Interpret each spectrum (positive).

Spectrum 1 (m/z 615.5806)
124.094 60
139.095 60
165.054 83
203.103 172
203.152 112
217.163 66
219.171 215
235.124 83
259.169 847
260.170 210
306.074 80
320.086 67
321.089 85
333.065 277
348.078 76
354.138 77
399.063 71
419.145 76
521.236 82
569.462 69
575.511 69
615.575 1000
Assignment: The ion is C38H76N2NaO2+. Another ion of the same compound would help confirm this. Retention time: 9.7 min.

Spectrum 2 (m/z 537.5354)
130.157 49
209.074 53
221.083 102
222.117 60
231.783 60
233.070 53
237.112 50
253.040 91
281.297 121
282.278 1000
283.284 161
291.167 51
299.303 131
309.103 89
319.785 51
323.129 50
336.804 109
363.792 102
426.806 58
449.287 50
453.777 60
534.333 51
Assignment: Ion C34H69N2O2+, likely [M+H]+ of C34H68N2O2; structure open. Likely class: Fatty Acyls. (p = 0.74). Retention time: 9.7 min.
Fragment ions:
  282.278: C18H36NO+
  281.297: C18H37N2+
Structure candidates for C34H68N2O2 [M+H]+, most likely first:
  N-[2-(hexadecanoylamino)ethyl]hexadecanamide, CCCCCCCCCCCCCCCC(=O)NCCNC(=O)CCCCCCCCCCCCCCC (0.39)
  2-hexyl-N-[2-(2-hexyldecanoylamino)ethyl]decanamide, CCCCCCCCC(CCCCCC)C(=O)NCCNC(=O)C(CCCCCC)CCCCCCCC (0.04)
  something else (0.57)

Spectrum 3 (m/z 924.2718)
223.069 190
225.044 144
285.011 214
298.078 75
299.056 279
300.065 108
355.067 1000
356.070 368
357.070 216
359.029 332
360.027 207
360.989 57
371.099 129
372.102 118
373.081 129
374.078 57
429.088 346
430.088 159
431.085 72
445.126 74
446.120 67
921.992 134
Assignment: Reads as siloxane background ion. (p = 0.95). Retention time: 9.9 min.

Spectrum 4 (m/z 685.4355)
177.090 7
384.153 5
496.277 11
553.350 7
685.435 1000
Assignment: Likely Tris(2,4-di-tert-butylphenyl)phosphate, CC(C)(C)c1ccc(OP(=O)(Oc2ccc(C(C)(C)C)cc2C(C)(C)C)Oc2ccc(C(C)(C)C)cc2C(C)(C)C)c(C(C)(C)C)c1 (C42H63O4P, [M+Na]+). Another ion of the same compound would help confirm this. (p = 0.75). Retention time: 10.2 min.

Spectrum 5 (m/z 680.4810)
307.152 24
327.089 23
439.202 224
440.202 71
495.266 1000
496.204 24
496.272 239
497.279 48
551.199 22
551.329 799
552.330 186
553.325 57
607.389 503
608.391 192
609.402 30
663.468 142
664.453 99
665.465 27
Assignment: Likely Tris(2,4-di-tert-butylphenyl)phosphate, CC(C)(C)c1ccc(OP(=O)(Oc2ccc(C(C)(C)C)cc2C(C)(C)C)Oc2ccc(C(C)(C)C)cc2C(C)(C)C)c(C(C)(C)C)c1 (C42H63O4P, [M+NH4]+). (p = 0.78). Retention time: 10.3 min.
Fragment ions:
  664.453: C41H63NO4P+ (CH4 lost)
  607.389: C38H56O4P+ (C4H11N lost)
  551.329: C34H48O4P+
  497.279: C30H42O4P+
  495.266: C30H40O4P+
  440.202: C25H31NO4P+
  439.202: C26H32O4P+
Structure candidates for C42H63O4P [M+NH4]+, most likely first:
  Tris(2,4-di-tert-butylphenyl)phosphate, CC(C)(C)c1ccc(OP(=O)(Oc2ccc(C(C)(C)C)cc2C(C)(C)C)Oc2ccc(C(C)(C)C)cc2C(C)(C)C)c(C(C)(C)C)c1 (0.78)
  something else (0.22)

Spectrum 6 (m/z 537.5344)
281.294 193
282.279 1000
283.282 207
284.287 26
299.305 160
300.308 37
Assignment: Tentatively N-[2-(hexadecanoylamino)ethyl]hexadecanamide, CCCCCCCCCCCCCCCC(=O)NCCNC(=O)CCCCCCCCCCCCCCC or a related isomer (C34H68N2O2, [M+H]+). (p = 0.68). Retention time: 10.4 min.
Fragment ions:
  299.305: C18H39N2O+
  282.279: C18H36NO+
  281.294: C18H37N2+
Structure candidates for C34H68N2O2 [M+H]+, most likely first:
  N-[2-(hexadecanoylamino)ethyl]hexadecanamide, CCCCCCCCCCCCCCCC(=O)NCCNC(=O)CCCCCCCCCCCCCCC (0.68)
  something else (0.32)

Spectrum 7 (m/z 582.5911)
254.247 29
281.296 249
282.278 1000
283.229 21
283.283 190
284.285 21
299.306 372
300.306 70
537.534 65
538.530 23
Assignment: Tentative composition C36H76N3O2+. (p = 0.70). Retention time: 10.4 min.
Fragment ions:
  537.534: C34H69N2O2+ (C2H7N lost)
  299.306: C18H39N2O+
  282.278: C18H36NO+
  281.296: C18H37N2+
Structure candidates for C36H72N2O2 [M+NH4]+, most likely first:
  N-[2-(hexadecanoylamino)ethyl]octadecanamide, CCCCCCCCCCCCCCCCCC(=O)NCCNC(=O)CCCCCCCCCCCCCCC (0.48)
  something else (0.52)

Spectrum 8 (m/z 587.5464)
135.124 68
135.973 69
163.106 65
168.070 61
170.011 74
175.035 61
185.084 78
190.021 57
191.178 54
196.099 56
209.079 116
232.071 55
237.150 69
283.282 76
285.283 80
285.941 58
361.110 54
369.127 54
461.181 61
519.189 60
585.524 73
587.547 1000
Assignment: Tentative composition C36H72N2NaO2+. Another ion of the same compound would help confirm this. Retention time: 10.5 min.

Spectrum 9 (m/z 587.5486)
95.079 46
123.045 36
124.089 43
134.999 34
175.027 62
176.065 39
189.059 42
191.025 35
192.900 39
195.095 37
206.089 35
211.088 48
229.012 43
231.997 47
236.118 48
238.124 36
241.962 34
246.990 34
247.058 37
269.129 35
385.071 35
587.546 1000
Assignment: Tentative composition C36H72N2NaO2+. Another ion of the same compound would help confirm this. Retention time: 11.4 min.

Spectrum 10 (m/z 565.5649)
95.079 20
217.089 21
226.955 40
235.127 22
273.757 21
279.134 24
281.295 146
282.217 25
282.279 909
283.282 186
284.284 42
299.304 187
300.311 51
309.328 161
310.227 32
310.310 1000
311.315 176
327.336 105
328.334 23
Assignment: Likely N-[2-(hexadecanoylamino)ethyl]octadecanamide, CCCCCCCCCCCCCCCCCC(=O)NCCNC(=O)CCCCCCCCCCCCCCC or a close isomer (C36H72N2O2, [M+H]+). (p = 0.72). Retention time: 11.5 min.
Fragment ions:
  327.336: C20H43N2O+
  310.310: C20H40NO+
  309.328: C20H41N2+
  299.304: C18H39N2O+
  282.279: C18H36NO+
  281.295: C18H37N2+
Structure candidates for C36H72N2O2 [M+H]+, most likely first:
  N-[2-(hexadecanoylamino)ethyl]octadecanamide, CCCCCCCCCCCCCCCCCC(=O)NCCNC(=O)CCCCCCCCCCCCCCC (0.72)
  something else (0.28)

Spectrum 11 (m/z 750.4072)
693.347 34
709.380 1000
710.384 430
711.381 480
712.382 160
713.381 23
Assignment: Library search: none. Formula candidates: C39H60NO13+, score 0.11. Retention time: 11.5 min.

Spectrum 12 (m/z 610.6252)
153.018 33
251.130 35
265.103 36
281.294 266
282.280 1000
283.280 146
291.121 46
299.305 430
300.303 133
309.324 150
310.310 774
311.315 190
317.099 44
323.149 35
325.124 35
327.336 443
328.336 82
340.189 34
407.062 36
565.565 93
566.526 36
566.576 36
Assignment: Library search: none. Formula candidates: C38H80N3O2+, score 0.18. Retention time: 11.5 min.

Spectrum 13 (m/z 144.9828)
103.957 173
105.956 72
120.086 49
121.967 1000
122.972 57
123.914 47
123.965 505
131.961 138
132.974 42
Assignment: Reads as inorganic or metal-containing ion. (p = 0.80). Retention time: 12.2 min.

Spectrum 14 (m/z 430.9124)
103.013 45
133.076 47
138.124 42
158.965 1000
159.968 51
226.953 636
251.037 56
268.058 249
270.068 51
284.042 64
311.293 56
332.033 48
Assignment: Reads as salt cluster ion (C6O6F9Na4+). (p = 0.91). Retention time: 12.2 min.

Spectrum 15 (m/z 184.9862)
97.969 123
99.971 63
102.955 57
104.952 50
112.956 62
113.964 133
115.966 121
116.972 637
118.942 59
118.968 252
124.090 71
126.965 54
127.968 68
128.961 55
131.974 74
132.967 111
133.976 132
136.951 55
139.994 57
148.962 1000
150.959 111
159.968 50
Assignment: Reads as inorganic or metal-containing ion. (p = 0.80). Retention time: 12.4 min.

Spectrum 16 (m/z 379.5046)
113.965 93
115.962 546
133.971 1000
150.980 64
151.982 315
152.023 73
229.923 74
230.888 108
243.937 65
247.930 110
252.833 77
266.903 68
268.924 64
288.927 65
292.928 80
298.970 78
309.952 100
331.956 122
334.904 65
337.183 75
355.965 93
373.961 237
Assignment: Reads as inorganic or metal-containing ion. A better scan would help confirm this. (p = 0.76). Retention time: 12.6 min.

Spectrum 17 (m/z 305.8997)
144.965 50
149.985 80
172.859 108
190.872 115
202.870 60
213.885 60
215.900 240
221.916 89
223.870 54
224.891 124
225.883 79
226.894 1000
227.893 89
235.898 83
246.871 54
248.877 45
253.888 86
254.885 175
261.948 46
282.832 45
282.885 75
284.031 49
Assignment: Reads as inorganic or metal-containing ion. A better scan would help confirm this. (p = 0.78). Retention time: 12.6 min.

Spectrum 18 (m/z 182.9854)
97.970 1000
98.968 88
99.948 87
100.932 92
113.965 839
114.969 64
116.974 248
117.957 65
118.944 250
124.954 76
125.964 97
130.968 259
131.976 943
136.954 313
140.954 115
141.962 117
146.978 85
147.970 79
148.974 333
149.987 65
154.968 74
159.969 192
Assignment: Reads as inorganic or metal-containing ion. (p = 0.80). Retention time: 12.7 min.

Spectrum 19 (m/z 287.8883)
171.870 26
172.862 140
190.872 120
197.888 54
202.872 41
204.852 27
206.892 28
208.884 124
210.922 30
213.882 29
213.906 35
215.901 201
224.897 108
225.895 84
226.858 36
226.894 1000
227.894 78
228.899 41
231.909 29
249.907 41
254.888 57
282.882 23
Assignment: Reads as inorganic or metal-containing ion. (p = 0.80). Retention time: 12.7 min.

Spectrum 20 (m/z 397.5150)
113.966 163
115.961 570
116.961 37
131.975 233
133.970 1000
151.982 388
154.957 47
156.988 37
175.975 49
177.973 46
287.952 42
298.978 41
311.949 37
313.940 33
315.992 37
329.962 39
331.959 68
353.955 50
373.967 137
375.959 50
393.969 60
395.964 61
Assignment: Reads as inorganic or metal-containing ion. (p = 0.80). Retention time: 12.8 min.

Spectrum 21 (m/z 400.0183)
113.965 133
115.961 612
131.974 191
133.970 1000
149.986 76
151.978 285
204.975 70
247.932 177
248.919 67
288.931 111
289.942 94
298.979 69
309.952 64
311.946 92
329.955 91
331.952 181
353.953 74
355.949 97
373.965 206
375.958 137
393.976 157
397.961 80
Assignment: Reads as inorganic or metal-containing ion. (p = 0.80). Retention time: 12.9 min.

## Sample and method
Mass spectrometer: maXis
Run type: blank
Study: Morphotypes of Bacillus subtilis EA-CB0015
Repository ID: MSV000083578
